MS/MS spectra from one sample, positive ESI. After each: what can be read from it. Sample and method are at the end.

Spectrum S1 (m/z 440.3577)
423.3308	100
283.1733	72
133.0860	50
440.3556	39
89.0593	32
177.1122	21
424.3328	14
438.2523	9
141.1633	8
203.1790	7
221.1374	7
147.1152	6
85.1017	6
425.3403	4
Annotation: Tentatively CCCCCCCCCCOCCOCCOCCOCCOCCOCCO or a related isomer (C22H46O7, [M+NH4]+). Likely class: Organooxygen compounds. Confidence 0.60. RT 351 s.
Peaks:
  440.3556 = C22H50NO7+ (precursor)
  423.3308 = C22H47O7+ (loss of NH3)
  283.1733 = C12H27O7+ (loss of C10H23N)
  221.1374 = C10H21O5+
  203.1790 = C15H23+
  141.1633 = C10H21+
  89.0593 = C4H9O2+
  85.1017 = C6H13+
Structure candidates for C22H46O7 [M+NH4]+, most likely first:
  CCCCCCCCCCOCCOCCOCCOCCOCCOCCO, p=0.60
  CC(C)CCCCCCCOCCOCCOCCOCCOCCOCCO, p=0.05
  CCCCCC(CCC)COCCOCCOCCOCCOCCOCCO, p=0.03
  none of these, p=0.32

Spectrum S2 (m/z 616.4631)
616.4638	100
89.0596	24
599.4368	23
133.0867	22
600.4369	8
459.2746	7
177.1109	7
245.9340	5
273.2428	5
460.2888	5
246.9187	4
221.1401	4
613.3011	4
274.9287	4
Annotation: Ion C30H66NO11+, likely [M+NH4]+ of C30H62O11; structure open. RT 351 s.

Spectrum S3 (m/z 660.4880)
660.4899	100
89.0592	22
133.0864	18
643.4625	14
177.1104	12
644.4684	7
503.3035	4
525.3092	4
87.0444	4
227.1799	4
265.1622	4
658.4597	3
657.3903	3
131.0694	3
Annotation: Ion C32H70NO12+, likely [M+NH4]+ of C32H66O12; structure open. Likely class: Organooxygen compounds. Confidence 0.74. RT 351 s.
Peaks:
  660.4899 = C32H70NO12+ (precursor)
  643.4625 = C32H67O12+ (loss of NH3)
  503.3035 = C22H47O12+ (loss of C10H23N)
  227.1799 = C17H23+
  131.0694 = C6H11O3+
  89.0592 = C4H9O2+
  87.0444 = C4H7O2+
Structure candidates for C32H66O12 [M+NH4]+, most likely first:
  CCCCCCCCCCOCCOCCOCCOCCOCCOCCOCCOCCOCCOCCOCCO, p=0.20
  none of these, p=0.80

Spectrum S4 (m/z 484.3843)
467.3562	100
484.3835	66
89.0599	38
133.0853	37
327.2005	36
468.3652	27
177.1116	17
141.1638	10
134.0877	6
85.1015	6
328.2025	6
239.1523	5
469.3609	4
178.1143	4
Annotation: Tentatively CCCCCCCCCCOCCOCCOCCOCCOCCOCCOCCO or a related isomer (C24H50O8, [M+NH4]+). Confidence 0.58. RT 351 s.
Peaks:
  484.3835 = C24H54NO8+ (precursor)
  467.3562 = C24H51O8+ (loss of NH3)
  327.2005 = C14H31O8+ (loss of C10H23N)
  141.1638 = C10H21+
  89.0599 = C4H9O2+
  85.1015 = C6H13+
Structure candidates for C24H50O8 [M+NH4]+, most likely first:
  CCCCCCCCCCOCCOCCOCCOCCOCCOCCOCCO, p=0.58
  CC(C)CCCCCCCOCCOCCOCCOCCOCCOCCOCCO, p=0.06
  none of these, p=0.36

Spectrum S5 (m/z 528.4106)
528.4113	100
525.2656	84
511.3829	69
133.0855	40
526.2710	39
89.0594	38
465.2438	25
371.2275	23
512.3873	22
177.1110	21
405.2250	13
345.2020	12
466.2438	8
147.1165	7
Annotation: Ion C26H58NO9+, likely [M+NH4]+ of C26H54O9; structure open. RT 352 s.

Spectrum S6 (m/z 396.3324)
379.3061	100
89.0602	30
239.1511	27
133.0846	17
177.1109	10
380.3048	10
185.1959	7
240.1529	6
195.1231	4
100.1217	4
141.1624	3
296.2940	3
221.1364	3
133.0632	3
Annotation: Tentatively 2-[2-[2-[2-(2-decoxyethoxy)ethoxy]ethoxy]ethoxy]ethanol, CCCCCCCCCCOCCOCCOCCOCCOCCO or a related isomer (C20H42O6, [M+NH4]+). Confidence 0.50. RT 354 s.
Peaks:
  379.3061 = C20H43O6+ (loss of NH3)
  195.1231 = C8H19O5+
  89.0602 = C4H9O2+
Structure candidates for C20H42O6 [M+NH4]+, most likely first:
  2-[2-[2-[2-(2-decoxyethoxy)ethoxy]ethoxy]ethoxy]ethanol, CCCCCCCCCCOCCOCCOCCOCCOCCO, p=0.35
  CC(C)CCCCCCCOCCOCCOCCOCCOCCO, p=0.11
  CCCCCCC(C)CCOCCOCCOCCOCCOCCO, p=0.05
  CCCCC(C)CCCCOCCOCCOCCOCCOCCO, p=0.05
  CCCCCCCC(C)COCCOCCOCCOCCOCCO, p=0.05
  none of these, p=0.39

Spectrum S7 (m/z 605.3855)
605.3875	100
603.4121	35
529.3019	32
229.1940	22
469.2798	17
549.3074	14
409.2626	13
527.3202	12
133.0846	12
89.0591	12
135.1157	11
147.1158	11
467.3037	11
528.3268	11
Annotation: Best ion formula, uncertain: C29H58NaO11+. This ion alone may not settle the call. RT 355 s.

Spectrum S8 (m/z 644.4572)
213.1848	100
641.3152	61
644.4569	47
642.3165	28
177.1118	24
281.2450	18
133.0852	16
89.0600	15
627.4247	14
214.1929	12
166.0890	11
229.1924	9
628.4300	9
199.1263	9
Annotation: Best ion formula, uncertain: C31H66NO12+. Confidence 0.57. RT 355 s.
Peaks:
  644.4569 = C31H66NO12+ (precursor)
  213.1848 = C13H25O2+
  89.0600 = C4H9O2+

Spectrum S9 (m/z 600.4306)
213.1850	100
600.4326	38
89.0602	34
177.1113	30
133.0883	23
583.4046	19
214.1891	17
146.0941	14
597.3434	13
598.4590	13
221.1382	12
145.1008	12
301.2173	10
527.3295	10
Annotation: Composition C29H62NO11+; not identified further. A better scan would help confirm this. Confidence 0.95. RT 355 s.
Peaks:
  600.4326 = C29H62NO11+ (precursor)
  583.4046 = C29H59O11+ (loss of NH3)
  301.2173 = C20H29O2+
  221.1382 = C10H21O5+
  213.1850 = C13H25O2+
  145.1008 = C11H13+
  89.0602 = C4H9O2+

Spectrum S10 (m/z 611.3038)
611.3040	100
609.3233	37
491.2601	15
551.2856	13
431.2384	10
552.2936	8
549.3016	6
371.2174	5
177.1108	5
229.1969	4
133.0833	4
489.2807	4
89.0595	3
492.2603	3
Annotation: Best ion formula, uncertain: C29H48NaO12+. A better scan would help confirm this. Confidence 0.81. RT 356 s.
Peaks:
  611.3040 = C29H48NaO12+ (precursor)
  552.2936 = C29H44O10+•
  551.2856 = C29H43O10+ (loss of H5NaO2)
  549.3016 = C28H46NaO9+ (loss of CH2O3)
  431.2384 = C23H36NaO6+ (loss of C6H12O6)
  371.2174 = C21H32NaO4+
  89.0595 = C4H9O2+

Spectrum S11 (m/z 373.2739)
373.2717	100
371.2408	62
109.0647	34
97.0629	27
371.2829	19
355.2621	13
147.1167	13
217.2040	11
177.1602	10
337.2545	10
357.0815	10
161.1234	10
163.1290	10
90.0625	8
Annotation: Best ion formula, uncertain: C24H37O3+. RT 356 s.

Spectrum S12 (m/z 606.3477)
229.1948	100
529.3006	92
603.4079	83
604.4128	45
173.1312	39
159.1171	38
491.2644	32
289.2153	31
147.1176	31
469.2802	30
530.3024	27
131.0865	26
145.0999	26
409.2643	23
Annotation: Best ion formula, uncertain: C29H52NO12+. A better scan would help confirm this. Confidence 0.80. RT 357 s.
Peaks:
  529.3006 = C27H45O10+ (loss of C2H7NO2)
  491.2644 = C27H39O8+ (loss of C2H13NO4)
  469.2802 = C25H41O8+ (loss of C4H11NO4)
  289.2153 = C19H29O2+
  229.1948 = C17H25+
  173.1312 = C13H17+
  159.1171 = C12H15+
  147.1176 = C11H15+
  145.0999 = C11H13+

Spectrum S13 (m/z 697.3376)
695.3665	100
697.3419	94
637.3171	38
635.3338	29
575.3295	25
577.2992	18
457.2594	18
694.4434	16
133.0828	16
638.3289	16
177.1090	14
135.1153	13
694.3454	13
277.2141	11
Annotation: Best ion formula, uncertain: C33H54NaO14+. A better scan would help confirm this. RT 357 s.

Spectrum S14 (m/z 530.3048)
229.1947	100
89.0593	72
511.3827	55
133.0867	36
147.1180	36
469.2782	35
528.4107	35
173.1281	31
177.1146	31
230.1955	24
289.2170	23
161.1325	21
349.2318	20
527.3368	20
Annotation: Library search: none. No formula scored well. Small ions: 161.1325 C12H17+, 89.0593 C4H9O2+. Commonly read as 89.0593 (polyethylene glycol unit), though other structures fit. RT 357 s.

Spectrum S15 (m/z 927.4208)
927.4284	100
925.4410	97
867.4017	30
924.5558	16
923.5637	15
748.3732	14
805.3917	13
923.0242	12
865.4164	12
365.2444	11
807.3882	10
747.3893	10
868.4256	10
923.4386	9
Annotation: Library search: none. No formula scored well. Losses from the precursor: C2H4O2 to 867.4017. RT 358 s.

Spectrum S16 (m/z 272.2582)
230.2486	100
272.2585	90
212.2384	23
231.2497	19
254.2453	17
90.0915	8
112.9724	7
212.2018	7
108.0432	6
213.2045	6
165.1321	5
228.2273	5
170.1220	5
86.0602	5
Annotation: Composition C16H34NO2+; not identified further. A better scan would help confirm this. Confidence 0.96. RT 359 s.
Peaks:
  272.2585 = C16H34NO2+ (precursor)
  230.2486 = C14H32NO+ (loss of C2H2O)
  212.2018 = C13H26NO+ (loss of C3H8O)
  90.0915 = C4H12NO+ (loss of C12H22O)
  86.0602 = C4H8NO+ (loss of C12H26O)
Structure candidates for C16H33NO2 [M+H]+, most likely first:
  N-dodecyl-N-(2-hydroxyethyl)acetamide, CCCCCCCCCCCCN(CCO)C(C)=O, p=0.10
  2-hydroxy-N-methylpentadecanamide, CCCCCCCCCCCCCC(O)C(=O)NC, p=0.07
  none of these, p=0.83

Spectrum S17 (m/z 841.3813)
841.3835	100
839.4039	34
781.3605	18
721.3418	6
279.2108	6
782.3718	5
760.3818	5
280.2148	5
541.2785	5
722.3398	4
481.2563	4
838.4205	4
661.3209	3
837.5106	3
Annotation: Best ion formula, uncertain: C41H54N8NaO10+. A better scan would help confirm this. RT 360 s.

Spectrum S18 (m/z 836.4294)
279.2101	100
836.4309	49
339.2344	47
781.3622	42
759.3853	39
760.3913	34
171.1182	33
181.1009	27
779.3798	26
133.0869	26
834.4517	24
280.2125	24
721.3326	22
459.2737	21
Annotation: Best ion formula, uncertain: C39H66NO18+. This ion alone may not settle the call. RT 361 s.

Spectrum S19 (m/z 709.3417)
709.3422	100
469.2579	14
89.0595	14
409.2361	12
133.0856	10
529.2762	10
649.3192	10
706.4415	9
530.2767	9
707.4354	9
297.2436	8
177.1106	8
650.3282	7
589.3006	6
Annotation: Best ion formula, uncertain: C36H53O14+. Confidence 0.54. RT 361 s.
Peaks:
  709.3422 = C36H53O14+ (precursor)
  650.3282 = C34H50O12+•
  649.3192 = C34H49O12+ (loss of C2H4O2)
  589.3006 = C32H45O10+ (loss of C4H8O4)
  529.2762 = C30H41O8+ (loss of C6H12O6)
  469.2579 = C28H37O6+
  409.2361 = C26H33O4+
  297.2436 = C18H33O3+
  89.0595 = C4H9O2+
Structure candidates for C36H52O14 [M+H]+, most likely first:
  Esulatin F, C=C1C(OCC(C)C)C(OC(C)=O)C(OC(C)=O)C(C)(C)C=CC(C)C(=O)C2(OC(C)=O)CC(C)(OC(C)=O)C(OC(C)=O)C2C1OC(C)=O, p=0.17
  none of these, p=0.83

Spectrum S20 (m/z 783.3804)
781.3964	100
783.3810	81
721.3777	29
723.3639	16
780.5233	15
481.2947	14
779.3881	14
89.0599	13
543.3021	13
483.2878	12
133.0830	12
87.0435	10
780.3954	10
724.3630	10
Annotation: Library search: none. No formula scored well. Small ions: 89.0599 C4H9O2+, 87.0435 C4H7O2+. RT 362 s.

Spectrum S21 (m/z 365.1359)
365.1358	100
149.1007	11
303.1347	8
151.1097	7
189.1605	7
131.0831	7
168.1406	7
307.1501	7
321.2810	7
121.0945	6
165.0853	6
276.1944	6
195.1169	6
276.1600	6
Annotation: Composition C20H22NaO5+; not identified further. This ion alone may not settle the call. RT 362 s.

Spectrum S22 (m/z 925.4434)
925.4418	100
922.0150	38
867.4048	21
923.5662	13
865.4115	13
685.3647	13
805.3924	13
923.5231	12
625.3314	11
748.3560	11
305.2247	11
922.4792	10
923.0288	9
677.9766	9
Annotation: Best ion formula, uncertain: C44H70NaO19+. A better scan would help confirm this. RT 362 s.

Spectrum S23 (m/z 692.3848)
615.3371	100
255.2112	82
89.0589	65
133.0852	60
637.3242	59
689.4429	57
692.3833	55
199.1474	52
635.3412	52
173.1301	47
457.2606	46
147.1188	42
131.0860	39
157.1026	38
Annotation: Best ion formula, uncertain: C33H58NO14+. A better scan would help confirm this. Confidence 0.81. RT 363 s.
Peaks:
  692.3833 = C33H58NO14+ (precursor)
  615.3371 = C31H51O12+ (loss of C2H7NO2)
  457.2606 = C20H41O11+
  255.2112 = C19H27+
  199.1474 = C15H19+
  131.0860 = C10H11+
  89.0589 = C4H9O2+

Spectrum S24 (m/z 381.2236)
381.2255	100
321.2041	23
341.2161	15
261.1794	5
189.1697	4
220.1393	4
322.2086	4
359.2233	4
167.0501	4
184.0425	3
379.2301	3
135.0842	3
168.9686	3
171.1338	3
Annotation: Best ion formula, uncertain: C19H34NaO6+. A better scan would help confirm this. RT 363 s.

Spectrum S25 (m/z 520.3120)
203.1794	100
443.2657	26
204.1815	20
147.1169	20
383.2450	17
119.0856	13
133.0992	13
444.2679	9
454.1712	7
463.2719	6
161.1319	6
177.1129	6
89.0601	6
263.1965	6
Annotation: Best ion formula, uncertain: C25H46NO10+. Confidence 0.70. RT 363 s.
Peaks:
  443.2657 = C23H39O8+ (loss of C2H7NO2)
  383.2450 = C24H33NO3+•
  203.1794 = C15H23+
  161.1319 = C12H17+
  147.1169 = C11H15+
  119.0856 = C9H11+
  89.0601 = C4H9O2+

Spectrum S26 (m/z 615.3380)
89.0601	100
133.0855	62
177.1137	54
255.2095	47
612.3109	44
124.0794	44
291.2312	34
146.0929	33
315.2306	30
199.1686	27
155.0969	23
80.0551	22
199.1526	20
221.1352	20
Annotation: Best ion formula, uncertain: C31H51O12+. Confidence 0.59. RT 364 s.
Peaks:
  315.2306 = C21H31O2+
  291.2312 = C19H31O2+
  255.2095 = C19H27+
  199.1686 = C12H23O2+
  89.0601 = C4H9O2+

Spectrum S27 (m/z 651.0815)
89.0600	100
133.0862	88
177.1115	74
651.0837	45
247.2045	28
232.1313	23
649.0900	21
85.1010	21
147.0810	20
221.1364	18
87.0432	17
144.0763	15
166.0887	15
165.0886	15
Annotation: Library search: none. No formula scored well. Small ions: 89.0600 C4H9O2+, 87.0432 C4H7O2+, 85.1010 C6H13+. Commonly read as 89.0600 (polyethylene glycol unit), though other structures fit. RT 365 s.

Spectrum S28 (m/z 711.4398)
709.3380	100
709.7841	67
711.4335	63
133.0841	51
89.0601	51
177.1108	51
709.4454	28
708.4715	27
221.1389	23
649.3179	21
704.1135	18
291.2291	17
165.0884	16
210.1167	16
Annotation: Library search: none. No formula scored well. Small ions: 89.0601 C4H9O2+. Commonly read as 89.0601 (polyethylene glycol unit), though other structures fit. RT 365 s.

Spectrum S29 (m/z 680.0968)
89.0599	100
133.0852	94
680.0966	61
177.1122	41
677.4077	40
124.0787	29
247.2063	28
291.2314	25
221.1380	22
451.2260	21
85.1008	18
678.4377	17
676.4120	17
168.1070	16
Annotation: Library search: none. No formula scored well. Small ions: 89.0599 C4H9O2+, 85.1008 C6H13+. Commonly read as 89.0599 (polyethylene glycol unit), though other structures fit. RT 365 s.

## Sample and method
Species: Homo sapiens
Acquired on: maXis
Study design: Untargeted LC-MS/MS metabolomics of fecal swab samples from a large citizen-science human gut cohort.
Material: feces
Extract: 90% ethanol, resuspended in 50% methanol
Project: AmericanGut3K dataset
Keywords: Fecal
Repository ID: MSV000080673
